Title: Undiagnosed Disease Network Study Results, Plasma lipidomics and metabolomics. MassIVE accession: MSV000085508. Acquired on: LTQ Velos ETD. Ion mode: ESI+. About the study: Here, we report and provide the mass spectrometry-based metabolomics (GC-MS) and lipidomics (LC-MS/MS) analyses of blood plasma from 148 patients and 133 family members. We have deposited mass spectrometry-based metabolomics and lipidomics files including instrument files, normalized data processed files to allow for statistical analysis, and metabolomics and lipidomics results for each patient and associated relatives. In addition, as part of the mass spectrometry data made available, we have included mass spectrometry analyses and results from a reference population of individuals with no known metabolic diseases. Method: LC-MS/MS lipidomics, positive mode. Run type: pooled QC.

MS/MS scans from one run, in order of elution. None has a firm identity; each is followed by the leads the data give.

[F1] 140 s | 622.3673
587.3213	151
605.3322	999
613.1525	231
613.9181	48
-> No formula scored well. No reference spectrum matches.

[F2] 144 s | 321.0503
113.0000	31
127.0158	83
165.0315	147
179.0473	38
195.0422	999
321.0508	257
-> Formula candidates: C8H19O9P2+, score 0.71; C14H15ClNaO5+, score 0.14. Top candidate: [M+H]+ of C8H18O9P2. If C8H19O9P2+: assigned ions: 195.0422 C6H12O5P+, 165.0315 C5H10O4P+, 127.0158 C2H8O4P+. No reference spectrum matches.

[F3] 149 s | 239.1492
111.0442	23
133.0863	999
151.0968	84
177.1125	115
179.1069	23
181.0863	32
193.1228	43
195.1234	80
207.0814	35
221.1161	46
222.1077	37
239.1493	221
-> Likely pentaethylene glycol, OCCOCCOCCOCCOCCO (C10H22O6, [M+H]+).
Fragment ions: 239.1493: C10H23O6+ precursor; 195.1234: C8H19O5+; 177.1125: C8H17O4+ (piece *CCOCCOCCOCCO); 151.0968: C6H15O4+ (piece *OCCOCCOCCO); 133.0863: C6H13O3+ (piece *CCOCCOCCO)
Structure candidates for C10H22O6 [M+H]+, most likely first: 0.89 pentaethylene glycol, OCCOCCOCCOCCOCCO; 0.11 not listed

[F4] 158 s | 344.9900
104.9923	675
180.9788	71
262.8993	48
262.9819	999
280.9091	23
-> Formula candidates: C9H11KN2O8P+, score 0.09. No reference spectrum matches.

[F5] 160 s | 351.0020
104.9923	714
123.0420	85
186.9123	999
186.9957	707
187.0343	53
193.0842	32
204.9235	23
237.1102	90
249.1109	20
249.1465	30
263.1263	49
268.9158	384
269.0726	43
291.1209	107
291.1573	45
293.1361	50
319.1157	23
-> Reads as salt cluster ion (C8H12O8Na5+). A better scan would help confirm this.

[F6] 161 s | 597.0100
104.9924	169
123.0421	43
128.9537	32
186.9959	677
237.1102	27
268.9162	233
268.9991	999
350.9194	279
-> Reads as salt cluster ion (C14H21O14Na8+).

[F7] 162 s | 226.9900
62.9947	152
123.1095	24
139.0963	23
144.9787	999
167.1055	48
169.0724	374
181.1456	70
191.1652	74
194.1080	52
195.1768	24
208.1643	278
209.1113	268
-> Likely inorganic or metal-containing ion. A better scan would help confirm this.

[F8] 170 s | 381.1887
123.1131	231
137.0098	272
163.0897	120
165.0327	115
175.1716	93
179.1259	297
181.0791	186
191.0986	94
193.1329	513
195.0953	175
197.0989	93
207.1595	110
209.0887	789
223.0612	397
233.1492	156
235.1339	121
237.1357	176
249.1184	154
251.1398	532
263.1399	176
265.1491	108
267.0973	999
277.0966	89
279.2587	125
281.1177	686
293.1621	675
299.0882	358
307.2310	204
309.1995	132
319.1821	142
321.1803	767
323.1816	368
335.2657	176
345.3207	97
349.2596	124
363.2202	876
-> Tentative composition C18H30NaO7+. A better scan would help confirm this.

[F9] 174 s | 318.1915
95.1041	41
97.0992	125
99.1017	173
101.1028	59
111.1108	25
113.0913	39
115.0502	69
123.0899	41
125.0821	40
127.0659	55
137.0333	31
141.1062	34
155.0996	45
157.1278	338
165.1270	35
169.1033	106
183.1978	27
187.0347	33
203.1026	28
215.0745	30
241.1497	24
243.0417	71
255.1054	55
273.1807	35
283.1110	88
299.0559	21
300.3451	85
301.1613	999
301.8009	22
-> The ion is C15H28NO6+. A better scan would help confirm this.

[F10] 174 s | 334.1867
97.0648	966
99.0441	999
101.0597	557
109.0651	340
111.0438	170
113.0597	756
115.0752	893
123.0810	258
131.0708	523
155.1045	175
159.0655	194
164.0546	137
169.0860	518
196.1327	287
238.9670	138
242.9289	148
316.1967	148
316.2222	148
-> The ion is C15H28NO7+. A better scan would help confirm this.
Fragment ions: 196.1327: C11H18NO2+; 169.0860: C9H13O3+; 164.0546: C5H10NO5+; 159.0655: C7H11O4+; 131.0708: C6H11O3+; 123.0810: C8H11O+; 115.0752: C6H11O2+; 113.0597: C6H9O2+; 111.0438: C6H7O2+; 109.0651: C7H9O+; 101.0597: C5H9O2+; 99.0441: C5H7O2+; 97.0648: C6H9O+

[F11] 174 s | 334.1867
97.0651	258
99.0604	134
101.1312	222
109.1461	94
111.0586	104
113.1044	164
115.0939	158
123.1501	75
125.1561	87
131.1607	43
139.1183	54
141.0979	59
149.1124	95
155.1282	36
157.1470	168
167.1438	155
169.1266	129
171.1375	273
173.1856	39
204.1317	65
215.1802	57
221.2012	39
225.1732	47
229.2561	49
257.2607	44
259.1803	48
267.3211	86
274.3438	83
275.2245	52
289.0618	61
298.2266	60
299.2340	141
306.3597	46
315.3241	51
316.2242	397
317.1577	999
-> Small ions: 167.1438 C11H19O+, 97.0651 C6H9O+. No formula scored well. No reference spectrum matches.

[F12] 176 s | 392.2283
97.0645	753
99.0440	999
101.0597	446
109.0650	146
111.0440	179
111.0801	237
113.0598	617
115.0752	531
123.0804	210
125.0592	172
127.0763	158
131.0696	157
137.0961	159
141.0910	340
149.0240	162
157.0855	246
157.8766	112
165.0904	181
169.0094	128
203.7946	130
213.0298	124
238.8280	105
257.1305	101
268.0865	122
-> Tentative composition C18H34NO8+.
Fragment ions: 165.0904: C10H13O2+; 157.0855: C8H13O3+; 149.0240: C8H5O3+; 141.0910: C8H13O2+; 137.0961: C9H13O+; 131.0696: C6H11O3+; 127.0763: C7H11O2+; 125.0592: C7H9O2+; 123.0804: C8H11O+; 115.0752: C6H11O2+; 113.0598: C6H9O2+; 111.0801: C7H11O+; 111.0440: C6H7O2+; 109.0650: C7H9O+; 101.0597: C5H9O2+; 99.0440: C5H7O2+; 97.0645: C6H9O+

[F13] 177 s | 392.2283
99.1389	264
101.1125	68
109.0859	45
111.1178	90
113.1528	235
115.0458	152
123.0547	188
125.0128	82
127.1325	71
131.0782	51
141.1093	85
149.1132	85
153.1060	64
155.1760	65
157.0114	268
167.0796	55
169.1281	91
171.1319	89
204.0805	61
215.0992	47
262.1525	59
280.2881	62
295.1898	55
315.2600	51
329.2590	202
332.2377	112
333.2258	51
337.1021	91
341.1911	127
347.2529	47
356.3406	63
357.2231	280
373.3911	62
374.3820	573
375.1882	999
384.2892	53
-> Tentative composition C19H30N5O4+. A better scan would help confirm this.

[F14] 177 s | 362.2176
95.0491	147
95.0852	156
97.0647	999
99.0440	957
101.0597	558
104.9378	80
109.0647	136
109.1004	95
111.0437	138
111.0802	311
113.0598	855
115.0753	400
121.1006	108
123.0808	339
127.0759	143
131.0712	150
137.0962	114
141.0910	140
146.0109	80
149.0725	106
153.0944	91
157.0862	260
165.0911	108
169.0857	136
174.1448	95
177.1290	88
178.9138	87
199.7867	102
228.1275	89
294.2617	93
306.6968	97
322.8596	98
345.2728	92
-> C17H32NO7+; most likely C17H28O7 as [M+NH4]+. No structure assigned.
Fragment ions: 169.0857: C9H13O3+; 165.0911: C10H13O2+; 157.0862: C8H13O3+; 141.0910: C8H13O2+; 137.0962: C9H13O+; 131.0712: C6H11O3+; 127.0759: C7H11O2+; 123.0808: C8H11O+; 121.1006: C9H13+; 115.0753: C6H11O2+; 113.0598: C6H9O2+; 111.0802: C7H11O+; 111.0437: C6H7O2+; 109.1004: C8H13+; 109.0647: C7H9O+; 101.0597: C5H9O2+; 99.0440: C5H7O2+; 97.0647: C6H9O+; 95.0852: C7H11+; 95.0491: C6H7O+

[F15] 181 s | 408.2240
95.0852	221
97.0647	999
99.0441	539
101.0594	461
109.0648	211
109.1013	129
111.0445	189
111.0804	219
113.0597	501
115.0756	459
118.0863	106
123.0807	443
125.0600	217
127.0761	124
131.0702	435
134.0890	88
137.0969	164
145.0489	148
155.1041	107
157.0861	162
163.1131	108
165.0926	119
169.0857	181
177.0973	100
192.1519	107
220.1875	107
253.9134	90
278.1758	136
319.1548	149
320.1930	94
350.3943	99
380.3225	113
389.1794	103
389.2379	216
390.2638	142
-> Small ions: 137.0969 C9H13O+, 127.0761 C7H11O2+, 125.0600 C7H9O2+, 123.0807 C8H11O+, 118.0863 C5H12NO2+, 111.0445 C6H7O2+, 109.1013 C8H13+, 95.0852 C7H11+. Formula candidates: C18H34NO9+, score 0.42; C19H38NO4S2+, score 0.11. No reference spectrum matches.

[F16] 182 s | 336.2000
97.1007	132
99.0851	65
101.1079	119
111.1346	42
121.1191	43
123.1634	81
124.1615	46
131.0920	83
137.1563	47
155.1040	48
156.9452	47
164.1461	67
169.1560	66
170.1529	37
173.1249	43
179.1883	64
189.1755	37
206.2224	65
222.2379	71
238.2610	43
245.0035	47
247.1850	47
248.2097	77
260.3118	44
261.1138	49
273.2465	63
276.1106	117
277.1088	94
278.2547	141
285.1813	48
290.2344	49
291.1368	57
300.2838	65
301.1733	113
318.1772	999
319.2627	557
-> Small ions: 101.1079 C5H13N2+, 97.1007 C7H13+. No formula scored well. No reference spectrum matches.
